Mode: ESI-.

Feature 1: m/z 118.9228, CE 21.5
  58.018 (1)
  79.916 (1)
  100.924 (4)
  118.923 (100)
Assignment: Reads as inorganic or metal-containing ion. This scan alone may not settle the call. The spectrum may be mixed. It comes off at 1.2 min.

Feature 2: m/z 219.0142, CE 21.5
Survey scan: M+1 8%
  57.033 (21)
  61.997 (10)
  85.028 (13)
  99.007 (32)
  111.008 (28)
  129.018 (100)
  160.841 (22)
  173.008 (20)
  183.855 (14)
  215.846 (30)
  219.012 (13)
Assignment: Best ion formula, uncertain: C7H7O8-. It comes off at 1.2 min.

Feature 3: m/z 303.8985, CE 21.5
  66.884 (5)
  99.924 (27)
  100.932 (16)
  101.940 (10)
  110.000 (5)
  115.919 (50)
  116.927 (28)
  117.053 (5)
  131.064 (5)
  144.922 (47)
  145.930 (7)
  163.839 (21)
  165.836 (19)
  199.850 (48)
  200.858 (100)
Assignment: Reads as inorganic or metal-containing ion. It comes off at 1.2 min.

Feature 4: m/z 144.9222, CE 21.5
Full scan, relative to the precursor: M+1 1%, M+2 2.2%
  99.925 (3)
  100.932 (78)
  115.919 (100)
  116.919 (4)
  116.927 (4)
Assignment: Reads as inorganic or metal-containing ion. It comes off at 1.3 min.

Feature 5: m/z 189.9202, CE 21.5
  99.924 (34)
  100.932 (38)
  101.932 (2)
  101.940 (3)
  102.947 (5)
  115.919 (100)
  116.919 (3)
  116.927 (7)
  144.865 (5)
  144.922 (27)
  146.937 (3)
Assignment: Reads as inorganic or metal-containing ion. It comes off at 1.3 min.

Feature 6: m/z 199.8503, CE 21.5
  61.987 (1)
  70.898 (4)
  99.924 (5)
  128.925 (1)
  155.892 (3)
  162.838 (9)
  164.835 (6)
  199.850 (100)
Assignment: Reads as inorganic or metal-containing ion. This scan alone may not settle the call. The spectrum may be mixed. It comes off at 1.3 min.

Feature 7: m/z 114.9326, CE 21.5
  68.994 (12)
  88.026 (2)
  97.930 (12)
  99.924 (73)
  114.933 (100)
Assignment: Reads as inorganic or metal-containing ion. This scan alone may not settle the call. It comes off at 1.3 min.

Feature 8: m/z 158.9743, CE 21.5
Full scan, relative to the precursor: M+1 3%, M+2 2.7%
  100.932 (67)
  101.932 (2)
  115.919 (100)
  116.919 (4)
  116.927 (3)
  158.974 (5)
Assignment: Reads as inorganic or metal-containing ion. It comes off at 1.3 min.

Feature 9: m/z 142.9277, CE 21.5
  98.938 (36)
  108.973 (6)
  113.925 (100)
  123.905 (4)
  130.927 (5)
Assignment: Reads as inorganic or metal-containing ion. It comes off at 1.3 min.

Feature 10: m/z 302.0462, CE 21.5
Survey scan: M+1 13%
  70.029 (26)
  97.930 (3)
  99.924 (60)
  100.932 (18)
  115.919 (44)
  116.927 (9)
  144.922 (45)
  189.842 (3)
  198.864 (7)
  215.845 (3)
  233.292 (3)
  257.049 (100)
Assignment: Reads as inorganic or metal-containing ion. It comes off at 1.3 min.

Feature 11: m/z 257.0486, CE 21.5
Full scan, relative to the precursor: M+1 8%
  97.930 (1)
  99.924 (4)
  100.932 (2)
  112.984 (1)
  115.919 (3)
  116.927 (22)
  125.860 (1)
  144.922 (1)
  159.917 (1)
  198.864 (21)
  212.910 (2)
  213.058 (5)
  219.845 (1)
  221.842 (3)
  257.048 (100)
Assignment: Reads as inorganic or metal-containing ion. It comes off at 1.3 min.

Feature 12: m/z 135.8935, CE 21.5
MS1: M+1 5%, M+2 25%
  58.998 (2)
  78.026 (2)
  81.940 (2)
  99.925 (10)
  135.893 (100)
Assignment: Reads as inorganic or metal-containing ion. It comes off at 1.3 min.

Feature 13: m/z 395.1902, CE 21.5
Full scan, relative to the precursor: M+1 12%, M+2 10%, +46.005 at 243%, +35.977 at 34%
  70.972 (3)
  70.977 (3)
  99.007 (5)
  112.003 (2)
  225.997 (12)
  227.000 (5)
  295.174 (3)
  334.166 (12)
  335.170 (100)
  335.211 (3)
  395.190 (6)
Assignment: Best ion formula, uncertain: C20H28NO7-. The selected precursor is its M+1 isotope peak. It comes off at 1.3 min.

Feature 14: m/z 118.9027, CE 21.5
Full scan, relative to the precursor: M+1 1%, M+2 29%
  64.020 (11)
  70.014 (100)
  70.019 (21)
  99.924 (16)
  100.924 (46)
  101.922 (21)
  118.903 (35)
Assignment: Reads as inorganic or metal-containing ion. This scan alone may not settle the call. It comes off at 1.3 min.

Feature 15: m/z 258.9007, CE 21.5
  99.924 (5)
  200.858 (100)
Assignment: Reads as inorganic or metal-containing ion. This scan alone may not settle the call. It comes off at 1.3 min.

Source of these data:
Organism: Solanum lycopersicum
Mass spectrometer: Thermo Q Exactive Plus Orbitrap
Preparation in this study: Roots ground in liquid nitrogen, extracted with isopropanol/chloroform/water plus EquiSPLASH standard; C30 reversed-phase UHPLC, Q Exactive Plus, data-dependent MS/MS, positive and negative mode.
This injection: method: C30 reversed phase, negative mode; strain: Moneymaker; extract: isopropanol/chloroform/methanol lipid extraction; treatment: hypoxia (48 h waterlogging); material: roots
Title: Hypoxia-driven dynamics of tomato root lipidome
